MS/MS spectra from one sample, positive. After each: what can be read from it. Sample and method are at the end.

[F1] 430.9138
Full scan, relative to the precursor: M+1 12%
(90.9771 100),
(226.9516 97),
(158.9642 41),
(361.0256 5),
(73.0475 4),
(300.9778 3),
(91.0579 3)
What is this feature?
Likely inorganic or metal-containing ion. Confidence 0.80. Retention 575 s. Energy setting: 40.

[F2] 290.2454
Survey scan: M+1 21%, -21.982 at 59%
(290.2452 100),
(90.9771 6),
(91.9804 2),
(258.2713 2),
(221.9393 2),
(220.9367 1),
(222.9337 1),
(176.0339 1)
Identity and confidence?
Ion formula C17H33NNaO+; adduct and structure open. This ion alone may not settle the call. Retention 575 s. Energy setting: 40.

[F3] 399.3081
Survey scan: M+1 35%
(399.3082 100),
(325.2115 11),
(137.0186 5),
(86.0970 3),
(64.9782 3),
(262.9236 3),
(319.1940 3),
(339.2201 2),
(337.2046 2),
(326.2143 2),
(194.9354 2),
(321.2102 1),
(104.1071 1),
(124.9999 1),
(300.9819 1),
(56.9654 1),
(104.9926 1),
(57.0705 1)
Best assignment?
By mass alone: 104.1071 C5H14NO+, 86.0970 C5H12N+, 57.0705 C4H9+. No formula scored well. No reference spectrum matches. Retention 575 s. Energy setting: 40.

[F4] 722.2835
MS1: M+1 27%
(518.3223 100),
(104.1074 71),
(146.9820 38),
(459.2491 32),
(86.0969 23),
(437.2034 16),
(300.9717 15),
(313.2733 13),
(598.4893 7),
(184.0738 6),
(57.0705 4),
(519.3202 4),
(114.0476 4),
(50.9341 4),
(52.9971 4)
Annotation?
By mass alone: 104.1074 C5H14NO+, 86.0969 C5H12N+. No formula scored well. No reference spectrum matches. Retention 575 s. Energy setting: 40.

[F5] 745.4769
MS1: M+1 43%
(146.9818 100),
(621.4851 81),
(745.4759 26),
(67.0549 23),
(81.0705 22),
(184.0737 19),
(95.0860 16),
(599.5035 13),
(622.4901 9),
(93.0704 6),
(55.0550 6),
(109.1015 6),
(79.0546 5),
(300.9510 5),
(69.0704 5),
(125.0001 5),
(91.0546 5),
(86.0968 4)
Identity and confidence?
By mass alone: 109.1015 C8H13+, 95.0860 C7H11+, 93.0704 C7H9+, 81.0705 C6H9+, 79.0546 C6H7+, 67.0549 C5H7+, 55.0550 C4H7+. No formula scored well. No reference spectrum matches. Retention 575 s. Energy setting: 40.

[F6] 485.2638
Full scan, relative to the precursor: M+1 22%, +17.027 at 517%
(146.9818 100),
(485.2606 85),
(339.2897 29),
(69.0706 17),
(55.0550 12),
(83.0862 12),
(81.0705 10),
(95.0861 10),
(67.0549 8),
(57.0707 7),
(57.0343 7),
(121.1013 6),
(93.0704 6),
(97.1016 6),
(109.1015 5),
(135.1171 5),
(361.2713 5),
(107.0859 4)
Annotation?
Candidate ion formulas, none certain: C23H43NaO7P+, score 0.61. If right, neutral C23H43O7P, [M+Na]+. Assuming C23H43NaO7P+: assigned ions: 361.2713 C21H38NaO3+, 339.2897 C21H39O3+, 146.9818 C2H5NaO4P+, 135.1171 C10H15+, 121.1013 C9H13+, 109.1015 C8H13+, 107.0859 C8H11+, 97.1016 C7H13+, 95.0861 C7H11+, 93.0704 C7H9+, 83.0862 C6H11+, 81.0705 C6H9+, 69.0706 C5H9+, 67.0549 C5H7+, 57.0707 C4H9+, 57.0343 C3H5O+, 55.0550 C4H7+. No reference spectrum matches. Retention 575 s. Energy setting: 40.

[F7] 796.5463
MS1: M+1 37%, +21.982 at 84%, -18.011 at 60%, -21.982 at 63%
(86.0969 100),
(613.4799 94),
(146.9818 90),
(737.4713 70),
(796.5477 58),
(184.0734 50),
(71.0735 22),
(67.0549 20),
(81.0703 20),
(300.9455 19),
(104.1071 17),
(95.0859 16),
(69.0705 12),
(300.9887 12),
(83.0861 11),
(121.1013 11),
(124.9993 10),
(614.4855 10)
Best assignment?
Probably PC 34:2;O, C42H80NO9P, as [M+Na]+. Confidence 0.82. Retention 576 s. Energy setting: 40.
Peak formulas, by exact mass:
m/z 67.0549 C5H7+
m/z 69.0705 C5H9+
m/z 81.0703 C6H9+
m/z 83.0861 C6H11+
m/z 86.0969 C5H12N+
m/z 95.0859 C7H11+
m/z 104.1071 C5H14NO+
m/z 121.1013 C9H13+
m/z 146.9818 C2H5NaO4P+
m/z 796.5477 C42H80NNaO9P+ (precursor)

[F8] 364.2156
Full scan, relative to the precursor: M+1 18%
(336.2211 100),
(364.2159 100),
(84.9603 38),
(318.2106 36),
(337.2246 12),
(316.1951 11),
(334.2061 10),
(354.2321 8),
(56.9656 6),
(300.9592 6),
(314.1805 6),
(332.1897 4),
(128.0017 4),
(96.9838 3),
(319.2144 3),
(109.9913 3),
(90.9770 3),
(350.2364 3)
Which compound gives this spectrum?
Probably not a sample metabolite as such: calcium adduct ion, CaC16H37N2O2Cl+. Confidence 0.59. Retention 576 s. Energy setting: 40.

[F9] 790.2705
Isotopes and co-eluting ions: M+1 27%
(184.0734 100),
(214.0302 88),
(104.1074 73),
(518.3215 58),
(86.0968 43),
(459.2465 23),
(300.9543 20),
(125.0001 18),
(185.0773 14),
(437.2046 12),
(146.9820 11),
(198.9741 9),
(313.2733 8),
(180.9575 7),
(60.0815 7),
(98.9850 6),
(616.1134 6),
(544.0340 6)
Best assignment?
By mass alone: 104.1074 C5H14NO+, 86.0968 C5H12N+, 60.0815 C3H10N+. No formula scored well. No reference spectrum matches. Retention 576 s. Energy setting: 40.

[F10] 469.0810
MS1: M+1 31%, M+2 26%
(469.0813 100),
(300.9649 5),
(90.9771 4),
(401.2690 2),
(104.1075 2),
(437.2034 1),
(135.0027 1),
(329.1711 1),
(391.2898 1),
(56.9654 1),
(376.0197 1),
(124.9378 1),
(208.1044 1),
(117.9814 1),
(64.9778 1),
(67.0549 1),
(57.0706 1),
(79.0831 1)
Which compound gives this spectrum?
By mass alone: 104.1075 C5H14NO+, 67.0549 C5H7+, 57.0706 C4H9+. No formula scored well. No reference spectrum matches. Retention 576 s. Energy setting: 40.

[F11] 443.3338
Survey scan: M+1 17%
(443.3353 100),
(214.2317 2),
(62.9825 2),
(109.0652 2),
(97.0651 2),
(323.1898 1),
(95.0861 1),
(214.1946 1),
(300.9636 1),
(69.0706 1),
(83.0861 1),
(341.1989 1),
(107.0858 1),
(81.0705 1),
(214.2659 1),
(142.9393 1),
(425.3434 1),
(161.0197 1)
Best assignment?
By mass alone: 109.0652 C7H9O+, 107.0858 C8H11+, 97.0651 C6H9O+, 95.0861 C7H11+, 83.0861 C6H11+, 81.0705 C6H9+, 69.0706 C5H9+. No formula scored well. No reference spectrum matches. Retention 576 s. Energy setting: 40.

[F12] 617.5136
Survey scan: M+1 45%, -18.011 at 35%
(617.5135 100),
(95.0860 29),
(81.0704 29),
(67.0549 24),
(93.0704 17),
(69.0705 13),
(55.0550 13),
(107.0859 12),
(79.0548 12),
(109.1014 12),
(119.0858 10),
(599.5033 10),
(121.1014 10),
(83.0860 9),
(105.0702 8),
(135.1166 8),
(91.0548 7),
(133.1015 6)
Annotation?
Tentative composition C39H69O5+. Confidence 0.70. Retention 576 s. Energy setting: 40.
Peak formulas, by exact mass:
m/z 55.0550 C4H7+
m/z 67.0549 C5H7+
m/z 69.0705 C5H9+
m/z 79.0548 C6H7+
m/z 81.0704 C6H9+
m/z 83.0860 C6H11+
m/z 91.0548 C7H7+
m/z 93.0704 C7H9+
m/z 95.0860 C7H11+
m/z 105.0702 C8H9+
m/z 107.0859 C8H11+
m/z 109.1014 C8H13+
m/z 119.0858 C9H11+
m/z 121.1014 C9H13+
m/z 133.1015 C10H13+
m/z 135.1166 C10H15+
m/z 599.5033 C39H67O4+ loss of H2O
m/z 617.5135 C39H69O5+ (precursor)

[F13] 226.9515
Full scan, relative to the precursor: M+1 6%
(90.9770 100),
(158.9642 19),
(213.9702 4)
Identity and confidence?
Probably not a sample metabolite as such: salt cluster ion, C3HO4F3Na3+. A better scan would help confirm this. Confidence 0.95. Retention 576 s. Energy setting: 40.

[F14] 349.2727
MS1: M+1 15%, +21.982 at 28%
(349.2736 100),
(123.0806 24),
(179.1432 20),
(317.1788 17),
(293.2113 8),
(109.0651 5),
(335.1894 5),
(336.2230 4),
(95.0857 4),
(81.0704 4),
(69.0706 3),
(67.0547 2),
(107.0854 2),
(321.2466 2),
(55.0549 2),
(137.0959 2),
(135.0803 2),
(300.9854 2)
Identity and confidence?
Tentative composition C22H37O3+. Confidence 0.74. Retention 577 s. Energy setting: 40.
Peak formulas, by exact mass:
m/z 55.0549 C4H7+
m/z 67.0547 C5H7+
m/z 69.0706 C5H9+
m/z 81.0704 C6H9+
m/z 95.0857 C7H11+
m/z 107.0854 C8H11+
m/z 109.0651 C7H9O+
m/z 123.0806 C8H11O+
m/z 135.0803 C9H11O+
m/z 137.0959 C9H13O+
m/z 179.1432 C12H19O+ loss of C10H18O2
m/z 293.2113 C18H29O3+ loss of C4H8
m/z 349.2736 C22H37O3+ (precursor)

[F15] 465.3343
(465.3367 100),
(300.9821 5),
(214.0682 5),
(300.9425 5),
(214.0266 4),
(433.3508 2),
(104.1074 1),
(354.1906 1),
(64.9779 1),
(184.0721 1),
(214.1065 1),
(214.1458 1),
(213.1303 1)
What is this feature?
Tentative composition C29H46NaO3+. This ion alone may not settle the call. Retention 577 s. Energy setting: 40.

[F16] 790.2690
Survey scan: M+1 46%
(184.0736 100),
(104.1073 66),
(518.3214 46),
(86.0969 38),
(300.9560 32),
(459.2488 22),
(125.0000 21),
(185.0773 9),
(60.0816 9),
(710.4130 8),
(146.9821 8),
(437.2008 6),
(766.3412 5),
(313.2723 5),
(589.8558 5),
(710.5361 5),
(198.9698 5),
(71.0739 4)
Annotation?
By mass alone: 104.1073 C5H14NO+, 86.0969 C5H12N+, 60.0816 C3H10N+. No formula scored well. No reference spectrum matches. Retention 579 s. Energy setting: 40.

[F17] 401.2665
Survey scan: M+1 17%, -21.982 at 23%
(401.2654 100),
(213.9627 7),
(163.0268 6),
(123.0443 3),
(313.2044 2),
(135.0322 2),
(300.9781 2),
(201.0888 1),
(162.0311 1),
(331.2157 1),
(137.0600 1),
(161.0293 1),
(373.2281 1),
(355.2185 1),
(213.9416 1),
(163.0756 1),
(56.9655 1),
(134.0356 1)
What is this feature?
By mass alone: 123.0443 C7H7O2+. No formula scored well. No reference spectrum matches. Retention 581 s. Energy setting: 40.

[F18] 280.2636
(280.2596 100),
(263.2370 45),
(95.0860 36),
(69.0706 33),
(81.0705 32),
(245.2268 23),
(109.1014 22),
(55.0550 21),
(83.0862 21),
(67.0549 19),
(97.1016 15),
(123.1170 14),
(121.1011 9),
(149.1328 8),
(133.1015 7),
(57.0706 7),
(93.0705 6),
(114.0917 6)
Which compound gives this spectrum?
Precursor loses NH3 to 263.2370, H2O + NH3 to 245.2268. Candidate ion formulas, none certain: C18H34NO+, score 0.94. If right, neutral C18H33NO, [M+H]+. Assuming C18H34NO+: main product ions: 263.2370 C18H31O+, 245.2268 C18H29+, 149.1328 C11H17+, 133.1015 C10H13+, 123.1170 C9H15+, 121.1011 C9H13+, 114.0917 C6H12NO+, 109.1014 C8H13+, 97.1016 C7H13+, 95.0860 C7H11+, 93.0705 C7H9+, 83.0862 C6H11+, 81.0705 C6H9+, 69.0706 C5H9+, 67.0549 C5H7+, 57.0706 C4H9+, 55.0550 C4H7+. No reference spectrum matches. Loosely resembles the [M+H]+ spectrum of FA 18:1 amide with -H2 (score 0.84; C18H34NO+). The spectrum may be mixed. Retention 581 s. Energy setting: 40.

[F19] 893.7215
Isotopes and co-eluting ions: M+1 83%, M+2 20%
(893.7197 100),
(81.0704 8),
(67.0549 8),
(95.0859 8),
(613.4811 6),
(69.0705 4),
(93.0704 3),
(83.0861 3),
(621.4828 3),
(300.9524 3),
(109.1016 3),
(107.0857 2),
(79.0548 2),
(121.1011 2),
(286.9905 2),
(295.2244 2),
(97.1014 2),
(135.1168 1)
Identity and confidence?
Tentative composition C55H98NaO7+. Retention 581 s. Energy setting: 40.
Peak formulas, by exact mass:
m/z 67.0549 C5H7+
m/z 69.0705 C5H9+
m/z 79.0548 C6H7+
m/z 81.0704 C6H9+
m/z 83.0861 C6H11+
m/z 93.0704 C7H9+
m/z 95.0859 C7H11+
m/z 97.1014 C7H13+
m/z 107.0857 C8H11+
m/z 109.1016 C8H13+
m/z 121.1011 C9H13+
m/z 135.1168 C10H15+
m/z 295.2244 C16H32NaO3+
m/z 613.4811 C37H66NaO5+
m/z 893.7197 C55H98NaO7+ (precursor)

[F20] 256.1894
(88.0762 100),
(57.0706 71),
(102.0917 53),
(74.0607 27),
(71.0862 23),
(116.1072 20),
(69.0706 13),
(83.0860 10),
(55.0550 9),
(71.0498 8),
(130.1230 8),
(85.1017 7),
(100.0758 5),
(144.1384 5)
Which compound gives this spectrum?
By mass alone: 130.1230 C7H16NO+, 116.1072 C6H14NO+, 102.0917 C5H12NO+, 88.0762 C4H10NO+, 85.1017 C6H13+, 83.0860 C6H11+, 74.0607 C3H8NO+, 71.0862 C5H11+, 57.0706 C4H9+, 55.0550 C4H7+. No formula scored well. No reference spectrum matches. The spectrum may be mixed. Retention 582 s. Energy setting: 40.

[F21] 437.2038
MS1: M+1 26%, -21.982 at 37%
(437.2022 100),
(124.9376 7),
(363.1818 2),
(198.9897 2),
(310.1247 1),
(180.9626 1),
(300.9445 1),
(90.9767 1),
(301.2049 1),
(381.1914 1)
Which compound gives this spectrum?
Tentative composition C30H30OP+. Possibly formed in the source. Retention 582 s. Energy setting: 40.

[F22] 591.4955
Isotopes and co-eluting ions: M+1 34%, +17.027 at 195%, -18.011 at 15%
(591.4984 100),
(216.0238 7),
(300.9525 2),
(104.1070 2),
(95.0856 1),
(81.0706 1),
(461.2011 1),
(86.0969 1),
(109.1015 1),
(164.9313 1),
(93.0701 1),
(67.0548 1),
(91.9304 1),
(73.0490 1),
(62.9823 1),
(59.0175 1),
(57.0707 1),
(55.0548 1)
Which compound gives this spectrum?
By mass alone: 109.1015 C8H13+, 104.1070 C5H14NO+, 95.0856 C7H11+, 93.0701 C7H9+, 86.0969 C5H12N+, 81.0706 C6H9+, 67.0548 C5H7+, 57.0707 C4H9+, 55.0548 C4H7+. No formula scored well. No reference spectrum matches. Retention 582 s. Energy setting: 40.

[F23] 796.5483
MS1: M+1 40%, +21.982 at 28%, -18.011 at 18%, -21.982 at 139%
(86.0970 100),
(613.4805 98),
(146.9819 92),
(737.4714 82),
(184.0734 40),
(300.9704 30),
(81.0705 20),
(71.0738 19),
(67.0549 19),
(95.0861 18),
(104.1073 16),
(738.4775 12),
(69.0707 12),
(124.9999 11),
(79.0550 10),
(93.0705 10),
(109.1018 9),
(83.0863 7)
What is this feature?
Probably PC 34:2;O, C42H80NO9P, as [M+Na]+. Confidence 0.82. Retention 582 s. Energy setting: 40.
Peak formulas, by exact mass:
m/z 67.0549 C5H7+
m/z 69.0707 C5H9+
m/z 79.0550 C6H7+
m/z 81.0705 C6H9+
m/z 83.0863 C6H11+
m/z 86.0970 C5H12N+
m/z 93.0705 C7H9+
m/z 95.0861 C7H11+
m/z 104.1073 C5H14NO+
m/z 109.1018 C8H13+
m/z 146.9819 C2H5NaO4P+

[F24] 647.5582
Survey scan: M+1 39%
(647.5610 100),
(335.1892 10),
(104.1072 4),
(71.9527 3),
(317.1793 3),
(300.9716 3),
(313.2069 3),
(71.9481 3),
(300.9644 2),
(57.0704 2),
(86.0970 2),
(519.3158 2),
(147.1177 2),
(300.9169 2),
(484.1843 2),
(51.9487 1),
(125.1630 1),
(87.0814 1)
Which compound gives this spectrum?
By mass alone: 147.1177 C11H15+, 104.1072 C5H14NO+, 86.0970 C5H12N+, 57.0704 C4H9+. No formula scored well. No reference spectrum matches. Retention 583 s. Energy setting: 40.

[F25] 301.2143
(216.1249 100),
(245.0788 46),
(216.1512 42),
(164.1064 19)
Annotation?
Ion formula C18H30NaO2+; adduct and structure open. This ion alone may not settle the call. The spectrum may be mixed. Retention 583 s. Energy setting: 40.

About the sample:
Organism or sample type: Triticum aestivum
MS platform: Thermo Q Exactive HF-X Orbitrap
Extract: 80% methanol
Strain: Zhoumai 22
Material: grain
Method: positive polarity, C18
Sample: chromatography: Reversed phase; Thermo Hypersil GOLD C18 (100 x 2.1mm, 1.9um); cultivar: ZM22
Project: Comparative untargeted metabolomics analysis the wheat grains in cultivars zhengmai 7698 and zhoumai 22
